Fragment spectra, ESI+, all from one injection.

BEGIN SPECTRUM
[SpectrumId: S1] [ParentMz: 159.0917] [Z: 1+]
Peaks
159.0916; 100 = C10H11N2+ (precursor)
132.0809; 77 = C9H10N+ (loss of HCN)
130.0652; 17 = C9H8N+ (loss of CH3N)
142.0651; 13 = C10H8N+ (loss of NH3)
55.9351; 7
146.9613; 4
115.0546; 4 = C9H7+ (loss of CH4N2)
117.0575; 3
END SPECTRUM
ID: C10H11N2+; most likely C10H10N2 as [M+H]+. No structure assigned. RT = 0.5 min.
Structure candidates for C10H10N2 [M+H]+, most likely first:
- 1,2,3,4-tetrahydropyrrolo[2,3-b]indole, c1ccc2c3c([nH]c2c1)NCC3, p=0.15
- none of these, p=0.85

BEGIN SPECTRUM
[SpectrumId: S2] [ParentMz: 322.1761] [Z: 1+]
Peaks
120.0810; 100 = C8H10N+
72.0814; 67 = C4H10N+
219.1492; 19 = C13H19N2O+
223.1077; 16 = C11H15N2O3+ (loss of C5H9NO)
END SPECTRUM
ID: Likely Val-Phe-Gly, CC(C)C(N)C(=O)NC(Cc1ccccc1)C(=O)NCC(=O)O or a close isomer (C16H23N3O4, [M+H]+). RT = 0.6 min.
Structure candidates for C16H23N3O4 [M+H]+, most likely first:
- Val-Phe-Gly, CC(C)C(N)C(=O)NC(Cc1ccccc1)C(=O)NCC(=O)O, p=0.73
- none of these, p=0.27

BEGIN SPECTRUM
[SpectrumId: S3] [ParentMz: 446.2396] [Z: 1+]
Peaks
188.0706; 100 = C11H10NO2+
146.0603; 26 = C9H8NO+
225.1229; 22 = C11H17N2O3+
86.0970; 18 = C5H12N+
205.0973; 18 = C11H13N2O2+
197.1288; 12 = C10H17N2O2+
221.9232; 8
159.0920; 4 = C10H11N2+
END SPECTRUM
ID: C22H32N5O5+; most likely C22H31N5O5 as [M+H]+. No structure assigned. RT = 0.6 min.
Structure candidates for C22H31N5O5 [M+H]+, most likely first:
- CC(C)CC(NC(=O)C(N)CCC(N)=O)C(=O)NC(Cc1c[nH]c2ccccc12)C(=O)O, p=0.25
- CCC(C)C(NC(=O)C(N)CCC(N)=O)C(=O)NC(Cc1c[nH]c2ccccc12)C(=O)O, p=0.06
- CC(C)CC(N)C(=O)NC(CCC(N)=O)C(=O)NC(Cc1c[nH]c2ccccc12)C(=O)O, p=0.05
- none of these, p=0.64

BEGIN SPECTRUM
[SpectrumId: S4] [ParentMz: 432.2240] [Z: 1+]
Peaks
188.0706; 100 = C11H10NO2+
146.0599; 20 = C9H8NO+
205.0971; 12 = C11H13N2O2+
110.0715; 5 = C5H8N3+
END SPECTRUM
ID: [M+H]+ of C21H29N5O5; a weak lead is CC(C)CC(NC(=O)C(N)CC(N)=O)C(=O)NC(Cc1c[nH]c2ccccc12)C(=O)O or something close to it. RT = 0.6 min.
Structure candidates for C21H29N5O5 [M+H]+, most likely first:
- CC(C)CC(NC(=O)C(N)CC(N)=O)C(=O)NC(Cc1c[nH]c2ccccc12)C(=O)O, p=0.06
- CCC(C)C(NC(=O)C(N)CC(N)=O)C(=O)NC(Cc1c[nH]c2ccccc12)C(=O)O, p=0.06
- CC(C)CC(N)C(=O)NC(CC(N)=O)C(=O)NC(Cc1c[nH]c2ccccc12)C(=O)O, p=0.04
- none of these, p=0.84

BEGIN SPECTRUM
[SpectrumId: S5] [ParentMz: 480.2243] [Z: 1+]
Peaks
188.0707; 100 = C11H10NO2+
120.0809; 32 = C8H10N+
259.1071; 25
146.0600; 24 = C9H8NO+
231.1133; 21 = C13H15N2O2+
219.1539; 20
205.0967; 11 = C11H13N2O2+
159.0919; 6 = C10H11N2+
219.1281; 6
110.0718; 5 = C5H8N3+
144.0803; 5 = C10H10N+
70.0657; 4 = C4H8N+
END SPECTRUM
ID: [M+H]+ of C25H29N5O5; a weak lead is NC(=O)CCC(N)C(=O)NC(Cc1ccccc1)C(=O)NC(Cc1c[nH]c2ccccc12)C(=O)O or something close to it. RT = 0.6 min.
Structure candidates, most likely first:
- NC(=O)CCC(N)C(=O)NC(Cc1ccccc1)C(=O)NC(Cc1c[nH]c2ccccc12)C(=O)O as [M+H]+, p=0.41
- O=C(CCC1NC(=O)C(Cc2ccccc2)NC1=O)NC(Cc1c[nH]c2ccccc12)C(=O)O as [M+NH4]+, p=0.06
- none of these, p=0.53

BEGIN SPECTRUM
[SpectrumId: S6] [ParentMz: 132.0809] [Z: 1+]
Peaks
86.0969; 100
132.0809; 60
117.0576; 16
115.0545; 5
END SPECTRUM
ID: The ion is C9H10N+. Some main peaks are unassigned, so the spectrum may be mixed. RT = 0.6 min

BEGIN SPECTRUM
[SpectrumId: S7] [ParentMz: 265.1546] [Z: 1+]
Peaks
72.0814; 100 = C4H10N+
120.0810; 79 = C8H10N+
136.0758; 12 = C8H10NO+
110.0715; 9
70.0658; 9 = C4H8N+
166.0862; 8 = C9H12NO2+ (loss of C5H9NO)
86.0970; 6 = C5H12N+
55.0549; 6 = C4H7+
219.7471; 4
END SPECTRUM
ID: [M+H]+ of C14H20N2O3; a weak lead is Valylphenylalanine, CC(C)C(N)C(=O)NC(Cc1ccccc1)C(=O)O or something close to it. Likely class: Carboxylic acids and derivatives. RT = 0.6 min.
Structure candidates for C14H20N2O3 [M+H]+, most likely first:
- Valylphenylalanine, CC(C)C(N)C(=O)NC(Cc1ccccc1)C(=O)O, p=0.57
- none of these, p=0.43

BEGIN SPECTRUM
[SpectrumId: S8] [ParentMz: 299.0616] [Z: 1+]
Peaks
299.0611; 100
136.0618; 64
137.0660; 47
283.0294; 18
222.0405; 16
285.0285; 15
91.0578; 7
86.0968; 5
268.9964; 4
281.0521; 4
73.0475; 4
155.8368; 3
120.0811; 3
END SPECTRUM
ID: Low-mass fragments fit 136.0618 C5H6N5+, 86.0968 C5H12N+. Possible markers: 136.0618 (protonated adenine). RT = 0.7 min

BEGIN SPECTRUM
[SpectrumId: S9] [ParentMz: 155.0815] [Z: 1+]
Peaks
155.0815; 100 = C7H11N2O2+ (precursor)
127.0868; 41 = C6H11N2O+ (loss of CO)
99.0557; 26 = C4H7N2O+ (loss of C3H4O)
116.9665; 15
130.9820; 13
131.9821; 12
84.0449; 9 = C4H6NO+ (loss of C3H5NO)
144.9973; 7
127.0504; 6 = C5H7N2O2+ (loss of C2H4)
113.0712; 5 = C5H9N2O+ (loss of C2H2O)
80.9454; 4
55.9352; 3
110.0609; 3 = C6H8NO+ (loss of CH3NO)
131.9531; 3
71.0610; 3 = C3H7N2+ (loss of C4H4O2)
70.0658; 3 = C4H8N+ (loss of C3H3NO2)
146.9611; 2
144.9612; 2
74.0605; 2 = C3H8NO+ (loss of C4H3NO)
128.9508; 2
82.0656; 2 = C5H8N+ (loss of C2H3NO2)
117.9666; 2
END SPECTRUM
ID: Ion formula probably C7H11N2O2+. Possibly formed in the source. RT = 0.7 min

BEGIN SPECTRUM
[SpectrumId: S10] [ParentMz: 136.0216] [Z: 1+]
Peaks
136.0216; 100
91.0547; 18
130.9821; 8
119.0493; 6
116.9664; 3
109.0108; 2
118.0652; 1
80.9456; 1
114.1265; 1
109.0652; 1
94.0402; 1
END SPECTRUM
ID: Ion formula probably C7H6NS+. RT = 0.7 min

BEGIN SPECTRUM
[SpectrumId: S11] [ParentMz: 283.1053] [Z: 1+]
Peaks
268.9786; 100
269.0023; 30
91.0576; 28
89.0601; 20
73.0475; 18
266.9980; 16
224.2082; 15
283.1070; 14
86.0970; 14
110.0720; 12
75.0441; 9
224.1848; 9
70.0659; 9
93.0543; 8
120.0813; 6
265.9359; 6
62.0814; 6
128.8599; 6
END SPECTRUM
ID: The ion is C14H16N2NaO3+. This ion alone may not settle the call. Some main peaks are unassigned, so the spectrum may be mixed. RT = 0.7 min

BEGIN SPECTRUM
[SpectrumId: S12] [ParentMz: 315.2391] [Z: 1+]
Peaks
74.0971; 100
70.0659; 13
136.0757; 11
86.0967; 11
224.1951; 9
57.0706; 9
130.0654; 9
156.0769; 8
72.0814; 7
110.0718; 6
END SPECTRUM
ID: Low-mass fragments fit 156.0769 C6H10N3O2+, 136.0757 C8H10NO+, 110.0718 C5H8N3+, 86.0967 C5H12N+. RT = 0.7 min

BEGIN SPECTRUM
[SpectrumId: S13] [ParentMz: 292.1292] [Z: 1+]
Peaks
188.0706; 100 = C11H10NO2+
60.0451; 25 = C2H6NO+
205.0972; 25 = C11H13N2O2+ (loss of C3H5NO2)
146.0601; 19 = C9H8NO+
115.0503; 10 = C4H7N2O2+
132.0811; 10 = C9H10N+
159.0916; 8 = C10H11N2+
130.0649; 8 = C9H8N+
246.1228; 6
70.0657; 4 = C4H8N+
END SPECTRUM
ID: Likely NC(CO)C(=O)NC(Cc1c[nH]c2ccccc12)C(=O)O or a close isomer (C14H17N3O4, [M+H]+). RT = 0.7 min.
Structure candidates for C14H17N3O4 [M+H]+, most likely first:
- NC(CO)C(=O)NC(Cc1c[nH]c2ccccc12)C(=O)O, p=0.74
- none of these, p=0.26

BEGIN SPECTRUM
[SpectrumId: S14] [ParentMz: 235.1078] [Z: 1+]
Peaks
120.0810; 100 = C8H10N+
207.1116; 27
110.0716; 26
60.0451; 22 = C2H6NO+
162.0905; 18
70.0657; 15 = C4H8N+
87.0559; 9 = C3H7N2O+
144.0808; 9 = C10H10N+ (loss of C2H5NO3)
91.0546; 6 = C7H7+
189.1021; 5 = C11H13N2O+ (loss of CH2O2)
136.0755; 5 = C8H10NO+ (loss of C4H5NO2)
160.0758; 5 = C10H10NO+ (loss of C2H5NO2)
166.0607; 5
END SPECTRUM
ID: [M+H]+ of C12H14N2O3; a weak lead is CYCLO(-PHE-SER), O=C1NC(Cc2ccccc2)C(=O)NC1CO or something close to it. RT = 0.7 min.
Structure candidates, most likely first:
- CYCLO(-PHE-SER), O=C1NC(Cc2ccccc2)C(=O)NC1CO as [M+H]+, p=0.60
- Ser-phe, NC(CO)C(=O)NC(Cc1ccccc1)C(=O)O as [M+H-H2O]+, p=0.06
- none of these, p=0.34

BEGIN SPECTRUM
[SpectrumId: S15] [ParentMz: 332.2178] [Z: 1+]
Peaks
86.0969; 100 = C5H12N+
187.1441; 49 = C9H19N2O2+
74.0606; 30 = C3H8NO+
173.1284; 28 = C8H17N2O2+
219.1340; 24 = C9H19N2O4+
142.1224; 15 = C8H16NO+
72.0815; 13 = C4H10N+
70.0657; 13 = C4H8N+
215.1389; 12 = C10H19N2O3+
101.0713; 9 = C4H9N2O+
118.0865; 7 = C5H12NO2+
56.0501; 7 = C3H6N+
201.1228; 6 = C9H17N2O3+
END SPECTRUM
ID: [M+H]+ of C15H29N3O5; a weak lead is Ile-Thr-Val, CCC(C)C(N)C(=O)NC(C(=O)NC(C(=O)O)C(C)C)C(C)O or something close to it. RT = 0.7 min.
Structure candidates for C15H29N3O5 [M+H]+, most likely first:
- Ile-Thr-Val, CCC(C)C(N)C(=O)NC(C(=O)NC(C(=O)O)C(C)C)C(C)O, p=0.41
- Leu-Thr-Val, CC(C)CC(N)C(=O)NC(C(=O)NC(C(=O)O)C(C)C)C(C)O, p=0.07
- none of these, p=0.52

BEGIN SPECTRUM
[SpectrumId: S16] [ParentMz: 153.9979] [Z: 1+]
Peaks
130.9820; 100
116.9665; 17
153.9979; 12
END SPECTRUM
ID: Likely inorganic or metal-containing ion. RT = 0.8 min

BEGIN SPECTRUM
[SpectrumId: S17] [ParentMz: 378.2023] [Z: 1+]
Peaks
70.0658; 100 = C4H8N+
136.0758; 80 = C8H10NO+
116.0710; 38 = C5H10NO2+
217.7808; 33
233.1285; 26 = C13H17N2O2+
235.1426; 18
72.0812; 15 = C4H10N+
217.8081; 14
303.3445; 7
261.1235; 5 = C14H17N2O3+
281.1472; 5
86.0969; 5 = C5H12N+
215.1387; 5 = C10H19N2O3+
END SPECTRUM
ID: [M+H]+ of C19H27N3O5; a weak lead is Pro-Tyr-Val, CC(C)C(NC(=O)C(Cc1ccc(O)cc1)NC(=O)C1CCCN1)C(=O)O or something close to it. RT = 0.8 min.
Structure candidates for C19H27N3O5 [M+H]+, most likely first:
- Pro-Tyr-Val, CC(C)C(NC(=O)C(Cc1ccc(O)cc1)NC(=O)C1CCCN1)C(=O)O, p=0.20
- Val-Tyr-Pro, CC(C)C(N)C(=O)NC(Cc1ccc(O)cc1)C(=O)N1CCCC1C(=O)O, p=0.07
- Tyr-Val-Pro, CC(C)C(NC(=O)C(N)Cc1ccc(O)cc1)C(=O)N1CCCC1C(=O)O, p=0.06
- none of these, p=0.67

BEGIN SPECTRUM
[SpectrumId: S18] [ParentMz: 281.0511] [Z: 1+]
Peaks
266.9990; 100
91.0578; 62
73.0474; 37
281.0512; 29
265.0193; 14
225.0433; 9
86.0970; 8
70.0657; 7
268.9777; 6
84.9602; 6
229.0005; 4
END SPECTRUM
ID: Likely siloxane background ion. RT = 0.8 min

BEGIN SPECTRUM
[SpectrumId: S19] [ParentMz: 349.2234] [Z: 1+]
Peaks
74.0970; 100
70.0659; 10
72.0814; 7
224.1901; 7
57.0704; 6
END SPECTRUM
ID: Formula candidates: C18H29N4O3+, score 0.39. Low-mass fragments fit 74.0970 C4H12N+, 57.0704 C4H9+. RT = 0.8 min

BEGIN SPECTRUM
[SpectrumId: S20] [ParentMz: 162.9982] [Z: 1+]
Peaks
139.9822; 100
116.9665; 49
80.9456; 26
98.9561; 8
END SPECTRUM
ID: Likely inorganic or metal-containing ion. RT = 0.8 min

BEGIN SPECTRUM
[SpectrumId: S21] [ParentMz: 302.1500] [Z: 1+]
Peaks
70.0657; 100 = C4H8N+
86.0969; 37 = C5H12N+
157.1334; 11
72.0813; 11 = C4H10N+
302.1508; 8 = C16H20N3O3+ (precursor)
188.0695; 7
205.0974; 7 = C11H13N2O2+ (loss of C5H7NO)
143.1181; 6 = C7H15N2O+
224.2038; 5
END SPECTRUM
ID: [M+H]+ of C16H19N3O3; a weak lead is prolyltryptophan, O=C(O)C(Cc1c[nH]c2ccccc12)NC(=O)C1CCCN1 or something close to it. Likely class: Carboxylic acids and derivatives. RT = 0.9 min.
Structure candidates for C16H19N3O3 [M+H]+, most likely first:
- prolyltryptophan, O=C(O)C(Cc1c[nH]c2ccccc12)NC(=O)C1CCCN1, p=0.70
- none of these, p=0.30

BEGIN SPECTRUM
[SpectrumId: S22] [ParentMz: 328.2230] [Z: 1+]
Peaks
70.0657; 100 = C4H8N+
229.1546; 66 = C11H21N2O3+ (loss of C5H9NO)
72.0814; 30 = C4H10N+
86.0969; 20 = C5H12N+
116.0709; 16 = C5H10NO2+
185.1650; 11 = C10H21N2O+
169.1335; 8 = C9H17N2O+
197.1283; 5 = C10H17N2O2+
END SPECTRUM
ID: [M+H]+ of C16H29N3O4; a weak lead is Diprotin B, CC(C)CC(NC(=O)C1CCCN1C(=O)C(N)C(C)C)C(=O)O or something close to it. RT = 0.9 min.
Structure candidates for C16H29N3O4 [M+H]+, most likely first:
- Diprotin B, CC(C)CC(NC(=O)C1CCCN1C(=O)C(N)C(C)C)C(=O)O, p=0.30
- CCC(C)C(NC(=O)C1CCCN1C(=O)C(N)C(C)C)C(=O)O, p=0.11
- none of these, p=0.59

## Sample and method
Organisms in the study include: Botrytis cinerea, Bacillus subtilis
Mass spectrometer: Q Exactive HF
Study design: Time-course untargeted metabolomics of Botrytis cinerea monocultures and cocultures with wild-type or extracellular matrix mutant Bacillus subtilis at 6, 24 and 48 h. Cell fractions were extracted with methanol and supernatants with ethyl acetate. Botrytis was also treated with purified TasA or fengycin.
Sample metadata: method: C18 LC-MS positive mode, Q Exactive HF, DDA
Dataset: Botrytis-Bacillus - Interaction
Repository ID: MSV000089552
